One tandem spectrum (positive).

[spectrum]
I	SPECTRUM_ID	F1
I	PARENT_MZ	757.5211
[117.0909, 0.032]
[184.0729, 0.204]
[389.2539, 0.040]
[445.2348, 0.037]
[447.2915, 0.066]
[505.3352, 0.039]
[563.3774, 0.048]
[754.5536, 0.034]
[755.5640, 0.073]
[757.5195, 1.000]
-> Tentative composition C42H75N2NaO6P+. This ion alone may not settle the call. Estimated probability 0.82. It comes off at 567 s.
Annotated peaks: m/z 757.5195 C42H75N2NaO6P+ precursor | m/z 117.0909 C6H13O2+

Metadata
Sample origin: Homo sapiens
Instrument: maXis
Preparation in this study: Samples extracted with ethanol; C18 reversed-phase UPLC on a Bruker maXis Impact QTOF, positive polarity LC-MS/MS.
Material: oral cavity swab
Clinical group: healthy late preterm infant
Method: C18 RP-UPLC maXis Impact positive mode
Repository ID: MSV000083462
